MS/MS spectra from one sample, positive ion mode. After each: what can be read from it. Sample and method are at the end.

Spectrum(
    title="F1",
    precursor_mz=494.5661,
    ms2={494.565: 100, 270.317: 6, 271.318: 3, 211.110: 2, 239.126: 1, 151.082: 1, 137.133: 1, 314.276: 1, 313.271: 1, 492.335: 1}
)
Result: Best ion formula, uncertain: C34H72N+. RT = 464 s

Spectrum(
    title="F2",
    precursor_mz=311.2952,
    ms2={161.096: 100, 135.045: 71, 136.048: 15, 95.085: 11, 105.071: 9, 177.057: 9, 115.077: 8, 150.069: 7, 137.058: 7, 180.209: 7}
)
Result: Best ion formula, uncertain: C20H39O2+. RT = 418 s

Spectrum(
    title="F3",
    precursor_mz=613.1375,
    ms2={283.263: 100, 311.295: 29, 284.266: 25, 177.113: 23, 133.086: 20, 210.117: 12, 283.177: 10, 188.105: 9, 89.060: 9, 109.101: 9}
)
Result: Fragments with one fitting formula: 109.101 C8H13+, 89.060 C4H9O2+. No formula scored well. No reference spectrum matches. RT = 415 s

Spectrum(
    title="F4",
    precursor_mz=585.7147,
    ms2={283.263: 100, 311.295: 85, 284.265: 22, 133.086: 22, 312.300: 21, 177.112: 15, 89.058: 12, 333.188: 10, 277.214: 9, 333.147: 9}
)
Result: Fragments with one fitting formula: 133.086 C6H13O3+. Commonly read as 133.086 (polyethylene glycol unit), though other structures fit. No formula scored well. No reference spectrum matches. RT = 423 s

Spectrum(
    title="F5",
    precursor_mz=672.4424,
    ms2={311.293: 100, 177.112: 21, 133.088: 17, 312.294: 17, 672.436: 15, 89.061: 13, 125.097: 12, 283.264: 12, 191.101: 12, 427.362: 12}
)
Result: Fragments with one fitting formula: 125.097 C8H13O+, 89.061 C4H9O2+. No formula scored well. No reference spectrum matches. RT = 453 s

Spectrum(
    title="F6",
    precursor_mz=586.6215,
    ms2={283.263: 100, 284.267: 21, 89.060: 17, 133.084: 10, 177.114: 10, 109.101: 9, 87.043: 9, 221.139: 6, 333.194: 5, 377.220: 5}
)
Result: Fragments with one fitting formula: 109.101 C8H13+, 89.060 C4H9O2+. Commonly read as 89.060 (polyethylene glycol unit), though other structures fit. No formula scored well. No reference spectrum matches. RT = 415 s

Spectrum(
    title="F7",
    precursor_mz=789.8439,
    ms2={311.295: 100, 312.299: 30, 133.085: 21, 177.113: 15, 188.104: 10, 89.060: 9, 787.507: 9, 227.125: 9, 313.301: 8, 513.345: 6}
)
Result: Fragments with one fitting formula: 89.060 C4H9O2+. No formula scored well. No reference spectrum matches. RT = 446 s

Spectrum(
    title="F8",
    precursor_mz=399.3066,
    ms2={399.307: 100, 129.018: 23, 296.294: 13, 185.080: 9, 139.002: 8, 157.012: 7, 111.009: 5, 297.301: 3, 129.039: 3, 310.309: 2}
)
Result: No formula scored well. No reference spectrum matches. RT = 401 s

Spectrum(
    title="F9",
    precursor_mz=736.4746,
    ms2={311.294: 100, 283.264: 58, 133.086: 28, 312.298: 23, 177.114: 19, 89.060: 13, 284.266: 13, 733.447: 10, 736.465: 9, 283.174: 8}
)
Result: Fragments with one fitting formula: 133.086 C6H13O3+, 89.060 C4H9O2+. Commonly read as 133.086 (polyethylene glycol unit), though other structures fit. No formula scored well. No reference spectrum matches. RT = 419 s

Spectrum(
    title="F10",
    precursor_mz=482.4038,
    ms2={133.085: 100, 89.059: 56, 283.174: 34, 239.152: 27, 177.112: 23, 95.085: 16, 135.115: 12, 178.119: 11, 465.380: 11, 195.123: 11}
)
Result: C25H56NO7+; most likely C25H52O7 as [M+NH4]+. No structure assigned. Class: Organooxygen compounds. A better scan would help confirm this. (p = 0.86). RT = 401 s.
Structure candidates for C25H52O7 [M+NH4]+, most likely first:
CCCCCCCCCCCCCOCCOCCOCCOCCOCCOCCO (0.30)
CC(C)CCCCCCCCCCOCCOCCOCCOCCOCCOCCO (0.10)
something else (0.60)
Peak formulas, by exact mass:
465.380 = C25H53O7+ loss of NH3
283.174 = C12H27O7+
195.123 = C8H19O5+
95.085 = C7H11+

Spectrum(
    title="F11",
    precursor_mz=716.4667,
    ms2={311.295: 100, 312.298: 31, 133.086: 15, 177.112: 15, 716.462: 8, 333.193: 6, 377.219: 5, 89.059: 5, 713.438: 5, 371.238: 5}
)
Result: Fragments with one fitting formula: 133.086 C6H13O3+, 89.059 C4H9O2+. Commonly read as 133.086 (polyethylene glycol unit), though other structures fit. No formula scored well. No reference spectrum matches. RT = 449 s

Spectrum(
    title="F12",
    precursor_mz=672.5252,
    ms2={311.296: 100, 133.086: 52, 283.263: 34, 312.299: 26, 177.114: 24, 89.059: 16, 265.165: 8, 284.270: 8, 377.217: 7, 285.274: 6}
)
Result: Best ion formula, uncertain: C34H74NO11+. (p = 0.61). RT = 430 s.
Peak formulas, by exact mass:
311.296 = C20H39O2+
283.263 = C18H35O2+
265.165 = C12H25O6+
177.114 = C11H15NO+•
133.086 = C6H13O3+
89.059 = C4H9O2+

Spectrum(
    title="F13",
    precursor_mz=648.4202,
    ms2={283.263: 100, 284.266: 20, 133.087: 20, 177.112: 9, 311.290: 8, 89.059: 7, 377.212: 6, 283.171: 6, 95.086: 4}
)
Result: Fragments with one fitting formula: 133.087 C6H13O3+, 89.059 C4H9O2+. Commonly read as 133.087 (polyethylene glycol unit), though other structures fit. No formula scored well. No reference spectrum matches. RT = 422 s

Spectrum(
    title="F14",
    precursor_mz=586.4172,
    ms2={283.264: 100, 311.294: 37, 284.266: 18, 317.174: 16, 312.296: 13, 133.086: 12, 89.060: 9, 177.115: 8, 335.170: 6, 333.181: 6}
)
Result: Fragments with one fitting formula: 89.060 C4H9O2+. No formula scored well. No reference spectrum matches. RT = 436 s

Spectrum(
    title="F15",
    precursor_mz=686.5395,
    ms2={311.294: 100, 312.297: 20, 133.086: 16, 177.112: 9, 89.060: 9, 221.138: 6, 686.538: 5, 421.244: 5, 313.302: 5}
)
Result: [M+NH4]+ of C35H72O11; a weak lead is CCCCCCCCCCCCCCCOCCOCCOCCOCCOCCOCCOCCOCCOCCOCCO or something close to it. (p = 0.53). RT = 449 s.
Structure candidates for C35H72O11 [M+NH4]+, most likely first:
CCCCCCCCCCCCCCCOCCOCCOCCOCCOCCOCCOCCOCCOCCOCCO (0.53)
something else (0.47)
Peak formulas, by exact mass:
686.538 = precursor
311.294 = C20H39O2+
221.138 = C10H21O5+
177.112 = C8H17O4+
133.086 = C6H13O3+
89.060 = C4H9O2+

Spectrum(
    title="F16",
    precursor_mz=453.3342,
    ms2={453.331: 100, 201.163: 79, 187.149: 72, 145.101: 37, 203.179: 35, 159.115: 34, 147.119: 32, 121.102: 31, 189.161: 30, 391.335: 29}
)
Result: Fragments with one fitting formula: 145.101 C11H13+. No formula scored well. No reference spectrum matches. RT = 475 s

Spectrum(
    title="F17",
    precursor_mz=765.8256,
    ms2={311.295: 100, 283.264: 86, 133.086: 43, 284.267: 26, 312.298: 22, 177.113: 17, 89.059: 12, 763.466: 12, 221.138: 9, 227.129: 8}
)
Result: Fragments with one fitting formula: 133.086 C6H13O3+. Commonly read as 133.086 (polyethylene glycol unit), though other structures fit. No formula scored well. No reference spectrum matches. RT = 417 s

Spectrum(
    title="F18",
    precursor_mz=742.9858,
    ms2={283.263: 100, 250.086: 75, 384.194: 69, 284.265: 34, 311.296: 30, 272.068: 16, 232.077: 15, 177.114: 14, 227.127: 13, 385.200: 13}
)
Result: No formula scored well. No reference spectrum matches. RT = 430 s

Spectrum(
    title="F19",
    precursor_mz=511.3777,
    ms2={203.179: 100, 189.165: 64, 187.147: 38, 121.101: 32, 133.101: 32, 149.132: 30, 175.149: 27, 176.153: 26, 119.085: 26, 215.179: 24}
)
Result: Composition C33H51O4+; not identified further. RT = 476 s

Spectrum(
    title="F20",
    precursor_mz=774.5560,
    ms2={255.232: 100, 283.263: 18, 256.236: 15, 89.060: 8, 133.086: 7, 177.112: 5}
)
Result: [M+NH4]+ of C38H76O14; a weak lead is CCCCCCCCCCCCCC(=O)OCCOCCOCCOCCOCCOCCOCCOCCOCCOCCOCCOCCO or something close to it. (p = 0.68). RT = 409 s.
Structure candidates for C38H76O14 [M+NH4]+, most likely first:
CCCCCCCCCCCCCC(=O)OCCOCCOCCOCCOCCOCCOCCOCCOCCOCCOCCOCCO (0.68)
something else (0.32)
Peak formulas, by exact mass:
283.263 = C18H35O2+
255.232 = C16H31O2+
177.112 = C8H17O4+
133.086 = C6H13O3+
89.060 = C4H9O2+

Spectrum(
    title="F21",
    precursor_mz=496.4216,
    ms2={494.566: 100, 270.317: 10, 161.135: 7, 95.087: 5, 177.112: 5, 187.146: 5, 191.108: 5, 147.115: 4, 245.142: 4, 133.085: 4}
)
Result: Best ion formula, uncertain: C26H58NO7+. A better scan would help confirm this. Some main peaks are unassigned, so the spectrum may be mixed. RT = 437 s

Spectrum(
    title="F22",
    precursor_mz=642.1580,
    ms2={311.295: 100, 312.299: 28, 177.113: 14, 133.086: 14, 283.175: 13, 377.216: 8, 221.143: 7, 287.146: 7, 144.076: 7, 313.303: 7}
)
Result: Fragments with one fitting formula: 144.076 C5H10N3O2+, 133.086 C6H13O3+. No formula scored well. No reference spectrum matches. RT = 443 s

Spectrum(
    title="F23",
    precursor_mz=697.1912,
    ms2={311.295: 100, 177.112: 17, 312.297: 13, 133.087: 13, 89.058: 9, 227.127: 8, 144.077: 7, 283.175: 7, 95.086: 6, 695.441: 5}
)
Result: Fragments with one fitting formula: 133.087 C6H13O3+, 95.086 C7H11+. No formula scored well. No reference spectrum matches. RT = 440 s

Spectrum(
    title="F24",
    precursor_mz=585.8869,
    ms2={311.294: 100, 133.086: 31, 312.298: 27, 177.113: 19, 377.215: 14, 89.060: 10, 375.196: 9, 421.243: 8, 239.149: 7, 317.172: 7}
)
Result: Fragments with one fitting formula: 89.060 C4H9O2+. No formula scored well. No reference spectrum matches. RT = 445 s

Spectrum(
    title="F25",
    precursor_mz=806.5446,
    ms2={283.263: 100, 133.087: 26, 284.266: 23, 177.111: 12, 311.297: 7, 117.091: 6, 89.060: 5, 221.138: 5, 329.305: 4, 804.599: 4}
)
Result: Fragments with one fitting formula: 133.087 C6H13O3+, 89.060 C4H9O2+. Commonly read as 133.087 (polyethylene glycol unit), though other structures fit. No formula scored well. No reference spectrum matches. RT = 427 s

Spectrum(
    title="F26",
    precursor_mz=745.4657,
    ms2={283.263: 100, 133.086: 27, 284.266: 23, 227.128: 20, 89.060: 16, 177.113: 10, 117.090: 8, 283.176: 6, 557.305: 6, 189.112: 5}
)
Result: Fragments with one fitting formula: 133.086 C6H13O3+, 89.060 C4H9O2+. Commonly read as 133.086 (polyethylene glycol unit), 89.060 (polyethylene glycol unit), though other structures fit. No formula scored well. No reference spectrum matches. RT = 409 s

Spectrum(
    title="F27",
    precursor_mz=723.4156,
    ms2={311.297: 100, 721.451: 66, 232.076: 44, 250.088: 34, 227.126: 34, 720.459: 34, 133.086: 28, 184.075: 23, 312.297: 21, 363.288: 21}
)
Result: Composition C48H55N2O4+; not identified further. A better scan would help confirm this. RT = 435 s

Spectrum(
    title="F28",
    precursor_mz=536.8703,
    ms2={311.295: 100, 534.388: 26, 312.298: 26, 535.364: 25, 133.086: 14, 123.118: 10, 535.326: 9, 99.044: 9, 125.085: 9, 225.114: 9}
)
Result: Fragments with one fitting formula: 133.086 C6H13O3+, 123.118 C9H15+. No formula scored well. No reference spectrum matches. RT = 472 s

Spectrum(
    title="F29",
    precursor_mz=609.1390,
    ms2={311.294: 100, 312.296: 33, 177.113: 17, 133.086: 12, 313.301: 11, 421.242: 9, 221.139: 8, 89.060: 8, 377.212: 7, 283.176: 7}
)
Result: Fragments with one fitting formula: 89.060 C4H9O2+. No formula scored well. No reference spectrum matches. RT = 445 s

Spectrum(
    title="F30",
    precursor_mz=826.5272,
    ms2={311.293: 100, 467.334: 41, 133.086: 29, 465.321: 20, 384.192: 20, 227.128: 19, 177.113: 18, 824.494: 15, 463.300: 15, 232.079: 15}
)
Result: Fragments with one fitting formula: 133.086 C6H13O3+. Commonly read as 133.086 (polyethylene glycol unit), though other structures fit. No formula scored well. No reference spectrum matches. RT = 433 s

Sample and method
Species: Homo sapiens
Acquired on: maXis
Run details: material: hand skin swab; time: lab visit; treatment: immunosuppressant therapy after organ transplant; side: Right; clinical group: transplant recipients, chronic illness; method: reverse phase C18, ESI positive, maXis Impact HD; extract: methanol 100%
Study: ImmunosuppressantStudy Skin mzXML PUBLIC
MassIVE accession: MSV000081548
